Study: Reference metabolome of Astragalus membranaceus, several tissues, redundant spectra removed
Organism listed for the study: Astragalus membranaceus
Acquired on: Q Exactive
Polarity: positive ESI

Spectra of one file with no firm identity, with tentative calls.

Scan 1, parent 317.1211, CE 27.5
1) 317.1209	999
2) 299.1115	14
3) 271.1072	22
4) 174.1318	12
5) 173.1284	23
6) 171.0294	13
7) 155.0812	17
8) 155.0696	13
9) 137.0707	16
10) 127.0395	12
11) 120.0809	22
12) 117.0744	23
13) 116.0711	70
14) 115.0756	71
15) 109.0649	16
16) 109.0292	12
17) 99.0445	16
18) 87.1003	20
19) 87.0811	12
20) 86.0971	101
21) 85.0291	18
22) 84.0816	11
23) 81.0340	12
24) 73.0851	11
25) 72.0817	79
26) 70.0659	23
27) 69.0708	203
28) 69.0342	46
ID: Small ions: 127.0395 C6H7O3+, 120.0809 C8H10N+, 116.0711 C5H10NO2+, 115.0756 C6H11O2+, 109.0649 C7H9O+, 109.0292 C6H5O2+, 99.0445 C5H7O2+, 87.0811 C5H11O+, 86.0971 C5H12N+, 85.0291 C4H5O2+, 81.0340 C5H5O+. Commonly read as 86.0971 (leucine or isoleucine immonium), though other structures fit. No confident formula. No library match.

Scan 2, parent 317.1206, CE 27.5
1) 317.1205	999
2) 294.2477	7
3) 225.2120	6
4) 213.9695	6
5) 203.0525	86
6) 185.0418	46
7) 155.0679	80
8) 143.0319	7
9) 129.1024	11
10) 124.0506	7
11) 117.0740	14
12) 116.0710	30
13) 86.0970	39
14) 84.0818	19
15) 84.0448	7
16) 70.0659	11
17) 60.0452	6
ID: Mass differences fit C6H10O5 to 155.0679. Small ions: 129.1024 C6H13N2O+, 124.0506 C5H6N3O+, 116.0710 C5H10NO2+, 86.0970 C5H12N+, 84.0448 C4H6NO+. Commonly read as 86.0970 (leucine or isoleucine immonium), though other structures fit. No confident formula. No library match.

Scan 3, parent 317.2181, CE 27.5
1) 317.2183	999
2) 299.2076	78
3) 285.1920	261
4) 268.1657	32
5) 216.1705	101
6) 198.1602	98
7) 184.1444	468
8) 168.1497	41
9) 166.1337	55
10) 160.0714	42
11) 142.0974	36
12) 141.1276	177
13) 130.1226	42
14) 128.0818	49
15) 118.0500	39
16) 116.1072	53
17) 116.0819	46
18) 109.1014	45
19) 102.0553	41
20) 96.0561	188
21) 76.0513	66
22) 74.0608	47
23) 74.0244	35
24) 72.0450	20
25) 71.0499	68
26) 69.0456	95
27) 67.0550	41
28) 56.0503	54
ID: C14H29N4O4+; most likely C14H28N4O4 as [M+H]+. No structure assigned.
Fragment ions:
m/z 317.2183 C14H29N4O4+ (precursor)
m/z 299.2076 C14H27N4O3+ loss of H2O
m/z 285.1920 C13H25N4O3+ loss of CH4O
m/z 268.1657 C13H22N3O3+ loss of CH7NO
m/z 216.1705 C10H22N3O2+
m/z 198.1602 C10H20N3O+
m/z 184.1444 C9H18N3O+
m/z 168.1497 C9H18N3+
m/z 166.1337 C9H16N3+
m/z 160.0714 C5H10N3O3+
m/z 142.0974 C6H12N3O+
m/z 141.1276 C9H17O+
m/z 130.1226 C7H16NO+
m/z 128.0818 C5H10N3O+
m/z 118.0500 C4H8NO3+
m/z 116.1072 C6H14NO+
m/z 116.0819 C4H10N3O+
m/z 109.1014 C8H13+
m/z 102.0553 C4H8NO2+
m/z 96.0561 C4H6N3+
m/z 74.0608 C3H8NO+
m/z 74.0244 C2H4NO2+
m/z 72.0450 C3H6NO+
m/z 71.0499 C4H7O+
m/z 69.0456 C3H5N2+
m/z 67.0550 C5H7+
m/z 56.0503 C3H6N+

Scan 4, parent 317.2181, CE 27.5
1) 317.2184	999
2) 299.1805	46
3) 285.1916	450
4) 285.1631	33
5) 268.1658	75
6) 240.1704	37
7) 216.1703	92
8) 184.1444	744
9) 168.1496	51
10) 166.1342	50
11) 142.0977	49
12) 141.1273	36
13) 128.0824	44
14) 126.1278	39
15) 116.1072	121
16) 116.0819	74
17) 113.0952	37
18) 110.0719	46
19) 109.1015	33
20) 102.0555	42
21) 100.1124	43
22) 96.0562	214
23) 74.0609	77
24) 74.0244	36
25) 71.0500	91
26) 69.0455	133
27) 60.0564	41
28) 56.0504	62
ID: C14H29N4O4+; most likely C14H28N4O4 as [M+H]+. No structure assigned.
Fragment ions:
m/z 317.2184 C14H29N4O4+ (precursor)
m/z 285.1916 C13H25N4O3+ loss of CH4O
m/z 268.1658 C13H22N3O3+ loss of CH7NO
m/z 240.1704 C12H22N3O2+ loss of C2H7NO2
m/z 216.1703 C10H22N3O2+
m/z 184.1444 C9H18N3O+
m/z 168.1496 C9H18N3+
m/z 166.1342 C9H16N3+
m/z 142.0977 C6H12N3O+
m/z 141.1273 C9H17O+
m/z 128.0824 C5H10N3O+
m/z 126.1278 C8H16N+
m/z 116.1072 C6H14NO+
m/z 116.0819 C4H10N3O+
m/z 110.0719 C5H8N3+
m/z 109.1015 C8H13+
m/z 102.0555 C4H8NO2+
m/z 100.1124 C6H14N+
m/z 96.0562 C4H6N3+
m/z 74.0609 C3H8NO+
m/z 74.0244 C2H4NO2+
m/z 71.0500 C4H7O+
m/z 69.0455 C3H5N2+
m/z 56.0504 C3H6N+

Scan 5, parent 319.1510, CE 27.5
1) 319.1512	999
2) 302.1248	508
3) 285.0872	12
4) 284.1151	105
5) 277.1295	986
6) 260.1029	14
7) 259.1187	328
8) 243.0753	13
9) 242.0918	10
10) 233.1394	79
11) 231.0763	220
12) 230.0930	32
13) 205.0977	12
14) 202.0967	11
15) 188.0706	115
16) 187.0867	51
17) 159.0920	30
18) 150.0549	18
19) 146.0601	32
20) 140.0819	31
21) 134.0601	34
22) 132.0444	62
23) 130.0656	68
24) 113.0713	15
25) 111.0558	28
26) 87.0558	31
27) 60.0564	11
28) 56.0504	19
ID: Mass differences fit NH3 to 302.1248, H2O + NH3 to 284.1151. Ranked ion formulas (unconfirmed): C13H23N2O7+, score 0.31. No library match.

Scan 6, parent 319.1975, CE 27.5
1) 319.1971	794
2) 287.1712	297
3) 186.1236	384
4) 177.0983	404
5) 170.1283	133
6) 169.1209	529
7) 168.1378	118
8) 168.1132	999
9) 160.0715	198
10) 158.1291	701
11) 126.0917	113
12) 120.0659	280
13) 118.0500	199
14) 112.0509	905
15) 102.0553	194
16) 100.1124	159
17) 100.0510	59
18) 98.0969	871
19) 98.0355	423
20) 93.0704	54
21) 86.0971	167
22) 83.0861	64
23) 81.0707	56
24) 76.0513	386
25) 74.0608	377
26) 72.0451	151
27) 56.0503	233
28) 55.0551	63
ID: Ion formula probably C13H27N4O5+.
Fragment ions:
m/z 319.1971 C13H27N4O5+ (precursor)
m/z 287.1712 C12H23N4O4+ loss of CH4O
m/z 186.1236 C8H16N3O2+
m/z 177.0983 C5H13N4O3+
m/z 170.1283 C8H16N3O+
m/z 168.1378 C10H18NO+
m/z 168.1132 C8H14N3O+
m/z 160.0715 C5H10N3O3+
m/z 158.1291 C7H16N3O+
m/z 126.0917 C7H12NO+
m/z 120.0659 C4H10NO3+
m/z 118.0500 C4H8NO3+
m/z 112.0509 C4H6N3O+
m/z 102.0553 C4H8NO2+
m/z 100.1124 C6H14N+
m/z 100.0510 C3H6N3O+
m/z 98.0969 C6H12N+
m/z 98.0355 C3H4N3O+
m/z 93.0704 C7H9+
m/z 86.0971 C5H12N+
m/z 83.0861 C6H11+
m/z 81.0707 C6H9+
m/z 74.0608 C3H8NO+
m/z 72.0451 C3H6NO+
m/z 56.0503 C3H6N+
m/z 55.0551 C4H7+

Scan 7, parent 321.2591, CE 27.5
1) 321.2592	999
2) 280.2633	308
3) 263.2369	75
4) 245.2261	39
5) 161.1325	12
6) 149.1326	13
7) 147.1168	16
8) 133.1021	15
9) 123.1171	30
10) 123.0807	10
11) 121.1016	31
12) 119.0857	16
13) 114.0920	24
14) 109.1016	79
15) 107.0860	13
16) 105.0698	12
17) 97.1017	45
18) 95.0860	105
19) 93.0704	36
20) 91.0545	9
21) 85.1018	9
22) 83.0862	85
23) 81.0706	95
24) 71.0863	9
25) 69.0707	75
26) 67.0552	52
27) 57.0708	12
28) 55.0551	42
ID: Small ions: 147.1168 C11H15+, 123.1171 C9H15+, 121.1016 C9H13+, 119.0857 C9H11+, 114.0920 C6H12NO+, 109.1016 C8H13+, 97.1017 C7H13+, 95.0860 C7H11+, 93.0704 C7H9+, 83.0862 C6H11+. No confident formula. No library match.

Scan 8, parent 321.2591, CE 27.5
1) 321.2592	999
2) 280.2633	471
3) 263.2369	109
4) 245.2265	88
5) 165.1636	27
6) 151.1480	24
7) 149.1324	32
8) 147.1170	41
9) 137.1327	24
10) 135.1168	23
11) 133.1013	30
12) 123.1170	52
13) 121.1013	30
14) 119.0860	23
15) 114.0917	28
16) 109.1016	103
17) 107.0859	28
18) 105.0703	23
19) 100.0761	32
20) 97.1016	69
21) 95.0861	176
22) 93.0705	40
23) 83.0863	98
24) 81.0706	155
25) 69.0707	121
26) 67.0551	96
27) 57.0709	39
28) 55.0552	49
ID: Small ions: 165.1636 C12H21+, 151.1480 C11H19+, 149.1324 C11H17+, 147.1170 C11H15+, 137.1327 C10H17+, 133.1013 C10H13+, 123.1170 C9H15+, 121.1013 C9H13+, 114.0917 C6H12NO+, 109.1016 C8H13+, 107.0859 C8H11+, 100.0761 C5H10NO+, 97.1016 C7H13+, 95.0861 C7H11+, 93.0705 C7H9+. No confident formula. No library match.
